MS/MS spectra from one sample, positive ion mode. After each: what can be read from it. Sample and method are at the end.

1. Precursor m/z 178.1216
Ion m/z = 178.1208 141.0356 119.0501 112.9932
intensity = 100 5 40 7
Composition C11H16NO+; not identified further. A better scan would help confirm this. Retention 106 s.

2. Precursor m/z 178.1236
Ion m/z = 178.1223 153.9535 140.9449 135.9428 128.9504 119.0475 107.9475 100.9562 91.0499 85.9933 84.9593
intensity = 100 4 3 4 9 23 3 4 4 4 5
Ion formula probably C11H16NO+. A better scan would help confirm this. Retention 121 s.

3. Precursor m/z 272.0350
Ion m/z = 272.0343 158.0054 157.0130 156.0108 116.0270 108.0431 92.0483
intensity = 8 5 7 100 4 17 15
Likely sulfamethizole, Cc1nnc(NS(=O)(=O)c2ccc(N)cc2)s1 (C9H10N4O2S2, [M+H]+). Likely class: Benzene and substituted derivatives. What was isolated is the M+1 isotope of that ion. (p = 0.82). Retention 161 s.

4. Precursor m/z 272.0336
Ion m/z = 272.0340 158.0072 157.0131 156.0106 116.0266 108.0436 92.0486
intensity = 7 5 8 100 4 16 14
Tentatively sulfamethizole, Cc1nnc(NS(=O)(=O)c2ccc(N)cc2)s1 (C9H10N4O2S2, [M+H]+). What was isolated is the M+1 isotope of that ion. (p = 0.56). Retention 162 s.

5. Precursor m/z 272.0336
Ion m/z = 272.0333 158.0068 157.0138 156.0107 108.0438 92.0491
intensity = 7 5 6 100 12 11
Tentatively sulfamethizole, Cc1nnc(NS(=O)(=O)c2ccc(N)cc2)s1 (C9H10N4O2S2, [M+H]+). What was isolated is the M+1 isotope of that ion. (p = 0.62). Retention 163 s.

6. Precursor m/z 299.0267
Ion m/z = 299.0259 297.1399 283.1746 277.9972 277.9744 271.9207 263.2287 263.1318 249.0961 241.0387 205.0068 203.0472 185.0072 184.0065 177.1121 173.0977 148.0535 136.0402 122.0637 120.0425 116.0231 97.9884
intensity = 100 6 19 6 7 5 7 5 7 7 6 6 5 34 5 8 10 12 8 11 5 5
C10H11N4O3S2+; most likely C10H10N4O3S2 as [M+H]+. No structure assigned. Retention 173 s.

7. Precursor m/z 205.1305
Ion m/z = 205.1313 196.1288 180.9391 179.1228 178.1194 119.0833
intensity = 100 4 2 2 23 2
ion = [C10H18N2NaO+ (precursor)] - - - [C9H17NNaO+ loss of HCN] -
Ion formula probably C10H18N2NaO+. (p = 0.84). Retention 203 s.

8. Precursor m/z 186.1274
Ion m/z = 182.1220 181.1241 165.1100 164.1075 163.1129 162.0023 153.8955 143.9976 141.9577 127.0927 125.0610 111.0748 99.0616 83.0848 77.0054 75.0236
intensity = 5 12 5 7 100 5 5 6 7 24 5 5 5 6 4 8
Formula: undetermined. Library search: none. Retention 235 s.

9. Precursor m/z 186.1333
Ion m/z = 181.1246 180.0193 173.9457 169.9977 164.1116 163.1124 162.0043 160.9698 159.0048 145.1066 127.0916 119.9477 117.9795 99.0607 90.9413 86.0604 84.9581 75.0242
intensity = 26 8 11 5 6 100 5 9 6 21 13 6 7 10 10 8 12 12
Formula: undetermined. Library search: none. Retention 236 s.

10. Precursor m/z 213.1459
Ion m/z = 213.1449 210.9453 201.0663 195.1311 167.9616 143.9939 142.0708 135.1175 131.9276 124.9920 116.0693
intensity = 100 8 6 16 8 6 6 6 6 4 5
Composition C10H22NaO3+; not identified further. This ion alone may not settle the call. Retention 239 s.

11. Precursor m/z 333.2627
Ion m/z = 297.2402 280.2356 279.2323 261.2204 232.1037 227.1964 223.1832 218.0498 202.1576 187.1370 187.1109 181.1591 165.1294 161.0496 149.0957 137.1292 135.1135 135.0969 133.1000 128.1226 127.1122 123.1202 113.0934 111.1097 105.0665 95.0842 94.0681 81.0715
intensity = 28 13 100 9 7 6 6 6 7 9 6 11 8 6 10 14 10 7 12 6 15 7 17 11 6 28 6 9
ion = [C18H33O3+ loss of 2 H2O] - [C18H31O2+ loss of 3 H2O] [C18H29O+ loss of H8O4] - - - - - - - [C12H21O+] - - [C10H13O+] - - - [C10H13+] - [C8H15O+] - - - - - - -
C18H37O5+; most likely C18H36O5 as [M+H]+. No structure assigned. (p = 0.80). Retention 290 s.

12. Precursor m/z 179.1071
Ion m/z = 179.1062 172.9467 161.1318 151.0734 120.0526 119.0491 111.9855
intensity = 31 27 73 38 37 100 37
C11H15O2+; most likely C11H14O2 as [M+H]+. No structure assigned. Retention 290 s.

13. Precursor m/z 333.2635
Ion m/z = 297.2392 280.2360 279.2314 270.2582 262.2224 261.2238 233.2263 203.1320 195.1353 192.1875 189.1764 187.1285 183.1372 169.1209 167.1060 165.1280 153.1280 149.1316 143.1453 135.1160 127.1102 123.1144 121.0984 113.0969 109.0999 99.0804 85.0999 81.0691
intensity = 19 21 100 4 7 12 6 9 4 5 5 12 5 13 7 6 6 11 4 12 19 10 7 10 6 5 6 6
ion = - - [C18H31O2+ loss of 3 H2O] - - - [C17H29+] - - - - - [C11H19O2+] [C10H17O2+] [C10H15O2+] [C11H17O+] [C10H17O+] [C11H17+] - [C10H15+] - - - [C7H13O+] - [C6H11O+] - [C6H9+]
Composition C18H37O5+; not identified further. A better scan would help confirm this. (p = 0.93). Retention 292 s.
Candidates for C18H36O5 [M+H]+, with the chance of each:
  Isophloionolic acid, O=C(O)CCCCCCCC(O)C(O)CCCCCCCCO: 0.11
  9,10,13-trihydroxystearic acid, CCCCCC(O)CCC(O)C(O)CCCCCCCC(=O)O: 0.05
  9,10,12-trihydroxyoctadecanoic acid, CCCCCCC(O)CC(O)C(O)CCCCCCCC(=O)O: 0.03
  not listed: 0.81

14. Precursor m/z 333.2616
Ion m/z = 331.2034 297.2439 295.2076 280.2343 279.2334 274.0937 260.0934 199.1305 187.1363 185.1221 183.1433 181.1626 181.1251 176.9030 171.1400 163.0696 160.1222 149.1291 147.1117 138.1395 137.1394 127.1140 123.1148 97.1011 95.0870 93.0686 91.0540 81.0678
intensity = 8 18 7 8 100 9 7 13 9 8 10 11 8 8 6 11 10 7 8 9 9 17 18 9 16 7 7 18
Composition C18H37O5+; not identified further. A better scan would help confirm this. Retention 293 s.

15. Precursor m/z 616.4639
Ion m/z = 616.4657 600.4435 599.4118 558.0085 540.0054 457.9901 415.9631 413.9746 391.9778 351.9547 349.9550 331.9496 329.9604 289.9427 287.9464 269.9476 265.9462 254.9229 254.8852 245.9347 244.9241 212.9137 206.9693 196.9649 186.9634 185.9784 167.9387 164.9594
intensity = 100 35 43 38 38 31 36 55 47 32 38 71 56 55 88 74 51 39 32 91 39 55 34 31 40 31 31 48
Ion formula probably C30H66NO11+. A better scan would help confirm this. Some main peaks are unassigned, so the spectrum may be mixed. Retention 303 s.

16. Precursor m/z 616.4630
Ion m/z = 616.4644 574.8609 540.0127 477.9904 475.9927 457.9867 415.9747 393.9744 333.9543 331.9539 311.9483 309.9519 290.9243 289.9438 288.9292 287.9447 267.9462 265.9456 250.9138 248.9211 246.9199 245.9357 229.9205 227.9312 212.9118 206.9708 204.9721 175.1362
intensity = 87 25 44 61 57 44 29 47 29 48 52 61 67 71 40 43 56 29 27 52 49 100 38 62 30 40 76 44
Ion formula probably C30H66NO11+. A better scan would help confirm this. Some main peaks are unassigned, so the spectrum may be mixed. Retention 304 s.

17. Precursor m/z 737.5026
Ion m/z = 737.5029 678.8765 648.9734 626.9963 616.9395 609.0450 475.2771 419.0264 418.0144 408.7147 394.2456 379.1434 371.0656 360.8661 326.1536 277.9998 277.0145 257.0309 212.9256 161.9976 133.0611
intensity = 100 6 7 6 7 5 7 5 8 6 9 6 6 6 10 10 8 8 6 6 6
Ion formula probably C36H74NaO13+. This ion alone may not settle the call. Retention 334 s.

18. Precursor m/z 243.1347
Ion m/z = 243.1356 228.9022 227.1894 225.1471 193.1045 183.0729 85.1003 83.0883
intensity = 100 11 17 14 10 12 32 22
Ion formula probably C14H20NaO2+. A better scan would help confirm this. Retention 343 s.

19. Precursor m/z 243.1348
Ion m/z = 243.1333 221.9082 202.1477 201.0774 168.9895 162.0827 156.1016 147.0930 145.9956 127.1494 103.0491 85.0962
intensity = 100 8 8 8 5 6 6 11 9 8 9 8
Ion formula probably C14H20NaO2+. A better scan would help confirm this. Retention 344 s.

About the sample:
Mass spectrometer: maXis
Study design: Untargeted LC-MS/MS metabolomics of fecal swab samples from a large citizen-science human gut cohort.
Run type: blank
Project: AmericanGut3K dataset
Repository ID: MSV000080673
